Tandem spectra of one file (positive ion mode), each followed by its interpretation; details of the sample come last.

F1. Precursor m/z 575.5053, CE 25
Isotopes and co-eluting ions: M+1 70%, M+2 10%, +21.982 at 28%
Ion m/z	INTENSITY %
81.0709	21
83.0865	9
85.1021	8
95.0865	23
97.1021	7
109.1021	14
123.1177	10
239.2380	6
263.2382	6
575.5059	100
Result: Formula candidates: C37H67O4+ 0.88. The first would be C37H66O4 as [M+H]+. Assuming C37H67O4+: fragment formulas: 263.2382 C18H31O+, 239.2380 C16H31O+, 123.1177 C9H15+, 109.1021 C8H13+, 97.1021 C7H13+, 95.0865 C7H11+, 85.1021 C6H13+, 83.0865 C6H11+, 81.0709 C6H9+. RT = 499 s

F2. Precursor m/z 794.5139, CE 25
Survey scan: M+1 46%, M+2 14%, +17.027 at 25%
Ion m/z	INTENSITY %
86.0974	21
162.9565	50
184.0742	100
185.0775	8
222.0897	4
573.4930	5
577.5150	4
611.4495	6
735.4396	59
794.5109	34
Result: Probably PC 34:3, C42H78NO8P, as [M+K]+. Another ion of the same compound would help confirm this. RT = 499 s.
Peak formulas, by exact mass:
  m/z 86.0974 C5H12N+
  m/z 162.9565 C2H5KO4P+
  m/z 573.4930 C37H65O4+
  m/z 735.4396 C39H69KO8P+ (loss of C3H9N)
  m/z 794.5109 C42H78KNO8P+ (precursor)

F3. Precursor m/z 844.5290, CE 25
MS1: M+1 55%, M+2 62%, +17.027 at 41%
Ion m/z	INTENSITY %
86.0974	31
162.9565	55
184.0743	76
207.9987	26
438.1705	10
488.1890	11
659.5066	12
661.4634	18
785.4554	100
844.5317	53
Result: Probably PC 38:6, C46H80NO8P, as [M+K]+. Another ion of the same compound would help confirm this. RT = 500 s.
Peak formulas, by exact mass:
  m/z 86.0974 C5H12N+
  m/z 162.9565 C2H5KO4P+
  m/z 785.4554 C43H71KO8P+ (loss of C3H9N)
  m/z 844.5317 C46H80KNO8P+ (precursor)

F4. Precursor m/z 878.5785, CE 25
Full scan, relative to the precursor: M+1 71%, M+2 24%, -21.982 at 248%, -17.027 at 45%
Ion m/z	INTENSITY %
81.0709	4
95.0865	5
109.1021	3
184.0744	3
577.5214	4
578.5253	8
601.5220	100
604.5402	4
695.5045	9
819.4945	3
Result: Tentatively the lipid PI 36:3 (C45H81O13P, [M+NH4]+). RT = 500 s.
Peak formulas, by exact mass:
  m/z 95.0865 C7H11+
  m/z 601.5220 C39H69O4+
  m/z 695.5045 C40H72O7P+

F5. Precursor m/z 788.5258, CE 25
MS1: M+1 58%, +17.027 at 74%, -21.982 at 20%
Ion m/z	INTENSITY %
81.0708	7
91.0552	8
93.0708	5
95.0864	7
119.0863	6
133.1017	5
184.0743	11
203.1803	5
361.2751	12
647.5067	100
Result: Composition C45H75NO8P+; not identified further. RT = 500 s

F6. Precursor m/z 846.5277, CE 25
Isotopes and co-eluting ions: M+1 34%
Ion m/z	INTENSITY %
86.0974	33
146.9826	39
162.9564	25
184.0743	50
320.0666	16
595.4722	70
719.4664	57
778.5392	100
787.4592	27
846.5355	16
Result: Precursor loses C3H9N to 787.4592. Small ions: 86.0974 C5H12N+. RT = 501 s

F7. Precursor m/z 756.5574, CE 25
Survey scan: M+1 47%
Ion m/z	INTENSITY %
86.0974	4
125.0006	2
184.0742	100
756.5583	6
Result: Likely formula C42H78NO8P ([M+H]+, ion C42H79NO8P+). Class: Glycerophospholipids. RT = 502 s.
Peak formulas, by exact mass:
  m/z 86.0974 C5H12N+
  m/z 184.0742 C5H15NO4P+
  m/z 756.5583 C42H79NO8P+ (precursor)

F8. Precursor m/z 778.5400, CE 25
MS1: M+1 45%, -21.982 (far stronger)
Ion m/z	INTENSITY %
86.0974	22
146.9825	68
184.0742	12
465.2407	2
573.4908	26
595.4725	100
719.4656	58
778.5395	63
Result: Ion formula probably C42H78NNaO8P+. Class: Glycerophospholipids. RT = 502 s.
Peak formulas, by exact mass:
  m/z 86.0974 C5H12N+
  m/z 146.9825 C2H5NaO4P+
  m/z 719.4656 C39H69NaO8P+ (loss of C3H9N)
  m/z 778.5395 C42H78NNaO8P+ (precursor)

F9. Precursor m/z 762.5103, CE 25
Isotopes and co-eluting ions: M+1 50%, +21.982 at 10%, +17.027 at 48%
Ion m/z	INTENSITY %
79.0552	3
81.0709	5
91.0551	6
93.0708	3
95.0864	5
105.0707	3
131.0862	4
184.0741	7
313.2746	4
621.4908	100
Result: Composition C43H73NO8P+; not identified further. RT = 504 s

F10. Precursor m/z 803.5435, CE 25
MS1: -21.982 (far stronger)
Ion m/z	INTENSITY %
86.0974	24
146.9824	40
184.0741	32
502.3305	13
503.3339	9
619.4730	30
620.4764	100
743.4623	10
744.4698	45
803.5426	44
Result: Lipid PC 36:5 (C44H78NO8P, [M+Na]+); chains and positions are not fixed. The selected precursor is its M+1 isotope peak. RT = 505 s

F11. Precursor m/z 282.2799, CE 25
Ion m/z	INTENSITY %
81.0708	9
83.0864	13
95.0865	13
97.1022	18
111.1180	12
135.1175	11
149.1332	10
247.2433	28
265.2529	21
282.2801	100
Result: Tentatively the lipid FA 18:1 amide (C18H35NO, [M+H]+). RT = 505 s.
Peak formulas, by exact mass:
  m/z 81.0708 C6H9+
  m/z 83.0864 C6H11+
  m/z 95.0865 C7H11+
  m/z 97.1022 C7H13+
  m/z 111.1180 C8H15+
  m/z 135.1175 C10H15+
  m/z 149.1332 C11H17+
  m/z 247.2433 C18H31+ (loss of H2O + NH3)
  m/z 282.2801 C18H36NO+ (precursor)

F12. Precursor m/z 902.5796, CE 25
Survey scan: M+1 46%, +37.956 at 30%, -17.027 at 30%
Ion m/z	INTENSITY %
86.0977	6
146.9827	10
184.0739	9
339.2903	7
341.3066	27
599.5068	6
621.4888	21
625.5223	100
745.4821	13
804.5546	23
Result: Likely formula C47H81O13P ([M+NH4]+, ion C47H85NO13P+). RT = 506 s.
Peak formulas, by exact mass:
  m/z 184.0739 C5H15NO4P+
  m/z 341.3066 C21H41O3+
  m/z 599.5068 C39H67O4+
  m/z 621.4888 C34H70O7P+

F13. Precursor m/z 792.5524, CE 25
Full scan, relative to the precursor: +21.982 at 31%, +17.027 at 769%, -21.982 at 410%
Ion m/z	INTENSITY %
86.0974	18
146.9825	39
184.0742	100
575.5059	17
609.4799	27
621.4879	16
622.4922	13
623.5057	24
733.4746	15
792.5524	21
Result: Small ions: 86.0974 C5H12N+. RT = 506 s

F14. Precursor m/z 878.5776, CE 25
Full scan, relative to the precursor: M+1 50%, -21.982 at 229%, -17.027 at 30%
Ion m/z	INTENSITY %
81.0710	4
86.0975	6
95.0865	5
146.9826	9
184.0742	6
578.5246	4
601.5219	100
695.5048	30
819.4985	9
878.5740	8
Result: Tentatively the lipid PI 36:3 (C45H81O13P, [M+NH4]+). RT = 507 s.
Peak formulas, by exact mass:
  m/z 95.0865 C7H11+
  m/z 184.0742 C5H15NO4P+
  m/z 601.5219 C39H69O4+
  m/z 695.5048 C40H72O7P+
  m/z 878.5740 C45H85NO13P+ (precursor)

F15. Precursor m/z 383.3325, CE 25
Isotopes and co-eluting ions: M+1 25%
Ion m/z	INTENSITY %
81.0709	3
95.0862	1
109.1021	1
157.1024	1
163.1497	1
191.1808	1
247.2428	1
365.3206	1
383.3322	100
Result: Tentatively 3,5-cholestadien-7-one, CC(C)CCCC(C)C1CCC2C3C(=O)C=C4C=CCCC4(C)C3CCC12C (C27H42O, [M+H]+). Class: Steroids and steroid derivatives. RT = 507 s.
Ranked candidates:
  0.51 3,5-cholestadien-7-one, CC(C)CCCC(C)C1CCC2C3C(=O)C=C4C=CCCC4(C)C3CCC12C as [M+H]+
  0.13 CC(C)CCCC(C)C1CCC2C3=CC=C4CC(=O)CCC4(C)C3CCC21C as [M+H]+
  0.04 7-Oxocholesterol, CC(C)CCCC(C)C1CCC2C3C(=O)C=C4CC(O)CCC4(C)C3CCC12C as [M+H-H2O]+
  0.04 CC(C)CCCC(C)C1CCC2C3C(C=O)=C4C=CCCC4(C)C3CCC12C as [M+H]+
  0.28 other
Peak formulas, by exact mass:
  m/z 81.0709 C6H9+
  m/z 95.0862 C7H11+
  m/z 109.1021 C8H13+
  m/z 157.1024 C12H13+
  m/z 163.1497 C12H19+
  m/z 191.1808 C14H23+
  m/z 383.3322 C27H43O+ (precursor)

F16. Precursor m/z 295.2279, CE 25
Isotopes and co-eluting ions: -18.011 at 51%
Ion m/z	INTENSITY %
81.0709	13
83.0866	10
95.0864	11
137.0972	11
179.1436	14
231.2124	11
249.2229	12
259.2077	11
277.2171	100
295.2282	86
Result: Likely formula C18H30O3 ([M+H]+, ion C18H31O3+). RT = 508 s

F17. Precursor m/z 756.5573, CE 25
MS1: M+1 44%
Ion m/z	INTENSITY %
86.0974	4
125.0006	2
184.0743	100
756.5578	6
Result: Likely formula C42H78NO8P ([M+H]+, ion C42H79NO8P+). Class: Glycerophospholipids. RT = 508 s.
Peak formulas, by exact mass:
  m/z 184.0743 C5H15NO4P+
  m/z 756.5578 C42H79NO8P+ (precursor)

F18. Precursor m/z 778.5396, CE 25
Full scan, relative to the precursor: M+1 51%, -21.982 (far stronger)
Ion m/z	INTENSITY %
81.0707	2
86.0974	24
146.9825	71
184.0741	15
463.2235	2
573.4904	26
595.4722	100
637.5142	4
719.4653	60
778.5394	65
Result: Ion formula probably C42H78NNaO8P+. Class: Glycerophospholipids. RT = 510 s.
Peak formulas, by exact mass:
  m/z 86.0974 C5H12N+
  m/z 146.9825 C2H5NaO4P+
  m/z 719.4653 C39H69NaO8P+ (loss of C3H9N)
  m/z 778.5394 C42H78NNaO8P+ (precursor)

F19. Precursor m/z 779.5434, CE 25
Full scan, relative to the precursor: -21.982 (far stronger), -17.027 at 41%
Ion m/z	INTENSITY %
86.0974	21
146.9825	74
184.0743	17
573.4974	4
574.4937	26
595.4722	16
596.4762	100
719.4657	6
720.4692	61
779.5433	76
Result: Ion formula probably C44H77NO8P+. Class: Glycerophospholipids. The selected precursor is its M+1 isotope peak. RT = 510 s

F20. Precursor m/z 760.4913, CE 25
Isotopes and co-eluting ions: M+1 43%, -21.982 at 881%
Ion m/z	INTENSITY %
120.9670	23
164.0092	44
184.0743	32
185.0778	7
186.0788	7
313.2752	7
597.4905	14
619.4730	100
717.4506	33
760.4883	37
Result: Composition C41H72NNaO8P+; not identified further. RT = 512 s

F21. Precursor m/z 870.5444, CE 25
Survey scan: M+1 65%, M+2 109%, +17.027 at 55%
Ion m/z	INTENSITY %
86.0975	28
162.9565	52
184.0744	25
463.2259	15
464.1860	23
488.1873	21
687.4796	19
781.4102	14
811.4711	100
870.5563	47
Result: Probably PC 40:7, C48H82NO8P, as [M+K]+. Another ion of the same compound would help confirm this. RT = 513 s.
Peak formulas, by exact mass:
  m/z 86.0975 C5H12N+
  m/z 162.9565 C2H5KO4P+
  m/z 463.2259 C20H41KO7P+
  m/z 811.4711 C45H73KO8P+ (loss of C3H9N)
  m/z 870.5563 C48H82KNO8P+ (precursor)

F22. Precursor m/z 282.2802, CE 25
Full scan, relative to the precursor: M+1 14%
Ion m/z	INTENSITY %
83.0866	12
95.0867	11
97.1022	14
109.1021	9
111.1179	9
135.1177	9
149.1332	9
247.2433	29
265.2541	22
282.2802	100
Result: Tentatively the lipid FA 18:1 amide (C18H35NO, [M+H]+). RT = 513 s.
Peak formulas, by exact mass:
  m/z 83.0866 C6H11+
  m/z 95.0867 C7H11+
  m/z 97.1022 C7H13+
  m/z 109.1021 C8H13+
  m/z 111.1179 C8H15+
  m/z 135.1177 C10H15+
  m/z 149.1332 C11H17+
  m/z 247.2433 C18H31+ (loss of H2O + NH3)
  m/z 265.2541 C18H33O+ (loss of NH3)
  m/z 282.2802 C18H36NO+ (precursor)

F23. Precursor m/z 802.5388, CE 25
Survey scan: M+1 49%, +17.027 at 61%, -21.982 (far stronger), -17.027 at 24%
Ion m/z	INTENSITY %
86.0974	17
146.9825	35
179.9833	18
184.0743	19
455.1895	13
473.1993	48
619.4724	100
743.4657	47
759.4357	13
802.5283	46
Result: Likely formula C44H78NO8P ([M+Na]+, ion C44H78NNaO8P+). Class: Glycerophospholipids. RT = 513 s.
Peak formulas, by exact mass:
  m/z 86.0974 C5H12N+
  m/z 146.9825 C2H5NaO4P+
  m/z 179.9833 C5H4NNaO3P+
  m/z 743.4657 C41H69NaO8P+ (loss of C3H9N)

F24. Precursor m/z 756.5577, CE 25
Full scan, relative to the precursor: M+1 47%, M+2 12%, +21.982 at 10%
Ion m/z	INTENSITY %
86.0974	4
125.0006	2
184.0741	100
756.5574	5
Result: Likely formula C42H78NO8P ([M+H]+, ion C42H79NO8P+). Class: Glycerophospholipids. RT = 514 s.
Peak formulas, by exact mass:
  m/z 86.0974 C5H12N+
  m/z 184.0741 C5H15NO4P+
  m/z 756.5574 C42H79NO8P+ (precursor)

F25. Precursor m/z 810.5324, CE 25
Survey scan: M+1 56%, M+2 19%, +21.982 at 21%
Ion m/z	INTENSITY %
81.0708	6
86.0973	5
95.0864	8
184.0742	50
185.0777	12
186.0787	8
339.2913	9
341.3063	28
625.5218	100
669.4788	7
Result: Composition C44H77NO10P+; not identified further. RT = 515 s

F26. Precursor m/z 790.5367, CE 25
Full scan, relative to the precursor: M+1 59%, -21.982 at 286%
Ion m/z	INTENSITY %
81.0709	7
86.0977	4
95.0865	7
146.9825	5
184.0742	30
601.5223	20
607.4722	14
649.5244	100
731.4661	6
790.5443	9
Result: Small ions: 95.0865 C7H11+, 81.0709 C6H9+. RT = 515 s

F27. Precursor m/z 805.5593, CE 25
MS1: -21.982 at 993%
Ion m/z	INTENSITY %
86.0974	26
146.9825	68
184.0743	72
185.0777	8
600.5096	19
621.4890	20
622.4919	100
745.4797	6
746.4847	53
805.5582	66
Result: Probably PC 38:7, C46H78NO8P, as [M+H]+. The selected precursor is its M+1 isotope peak. RT = 516 s

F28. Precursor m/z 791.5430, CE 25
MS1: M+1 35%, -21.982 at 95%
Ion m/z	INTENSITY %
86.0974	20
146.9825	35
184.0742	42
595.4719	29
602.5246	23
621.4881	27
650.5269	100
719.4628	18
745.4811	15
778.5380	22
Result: Ion formula probably C45H77NO8P+. Class: Glycerophospholipids. The selected precursor is its M+1 isotope peak. RT = 517 s

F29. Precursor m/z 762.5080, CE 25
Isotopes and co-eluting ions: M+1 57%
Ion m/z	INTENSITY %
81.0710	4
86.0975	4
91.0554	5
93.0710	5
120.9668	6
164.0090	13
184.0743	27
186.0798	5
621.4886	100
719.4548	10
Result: Composition C43H73NO8P+; not identified further. RT = 517 s

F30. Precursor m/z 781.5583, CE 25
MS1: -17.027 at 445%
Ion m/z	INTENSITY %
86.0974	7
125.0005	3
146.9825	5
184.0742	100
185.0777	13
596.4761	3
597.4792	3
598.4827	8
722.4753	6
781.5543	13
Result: Probably PC 36:5, C44H78NO8P, as [M+H]+. The selected precursor is its M+1 isotope peak. RT = 517 s

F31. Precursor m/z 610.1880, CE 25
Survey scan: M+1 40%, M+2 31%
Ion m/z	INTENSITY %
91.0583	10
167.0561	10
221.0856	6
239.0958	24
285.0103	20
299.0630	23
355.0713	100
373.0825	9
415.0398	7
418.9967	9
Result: Likely siloxane background ion. RT = 518 s

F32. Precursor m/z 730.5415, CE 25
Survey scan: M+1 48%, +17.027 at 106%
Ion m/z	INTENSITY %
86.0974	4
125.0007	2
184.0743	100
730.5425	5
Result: Likely formula C40H76NO8P ([M+H]+, ion C40H77NO8P+). Class: Glycerophospholipids. RT = 519 s.
Peak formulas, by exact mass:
  m/z 184.0743 C5H15NO4P+
  m/z 730.5425 C40H77NO8P+ (precursor)

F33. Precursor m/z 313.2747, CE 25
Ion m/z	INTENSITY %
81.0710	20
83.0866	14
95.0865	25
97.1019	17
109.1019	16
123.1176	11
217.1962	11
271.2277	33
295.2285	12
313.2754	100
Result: Composition C19H37O3+; not identified further. RT = 519 s.
Peak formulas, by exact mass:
  m/z 81.0710 C6H9+
  m/z 83.0866 C6H11+
  m/z 95.0865 C7H11+
  m/z 97.1019 C7H13+
  m/z 109.1019 C8H13+
  m/z 123.1176 C9H15+
  m/z 217.1962 C16H25+ (loss of C3H12O3)
  m/z 313.2754 C19H37O3+ (precursor)

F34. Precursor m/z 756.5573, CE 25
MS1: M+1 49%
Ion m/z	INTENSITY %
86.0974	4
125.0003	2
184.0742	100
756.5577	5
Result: Likely formula C42H78NO8P ([M+H]+, ion C42H79NO8P+). Class: Glycerophospholipids. RT = 521 s.
Peak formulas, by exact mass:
  m/z 86.0974 C5H12N+
  m/z 184.0742 C5H15NO4P+
  m/z 756.5577 C42H79NO8P+ (precursor)

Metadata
Mass spectrometer: Thermo Q Exactive Plus Orbitrap
Study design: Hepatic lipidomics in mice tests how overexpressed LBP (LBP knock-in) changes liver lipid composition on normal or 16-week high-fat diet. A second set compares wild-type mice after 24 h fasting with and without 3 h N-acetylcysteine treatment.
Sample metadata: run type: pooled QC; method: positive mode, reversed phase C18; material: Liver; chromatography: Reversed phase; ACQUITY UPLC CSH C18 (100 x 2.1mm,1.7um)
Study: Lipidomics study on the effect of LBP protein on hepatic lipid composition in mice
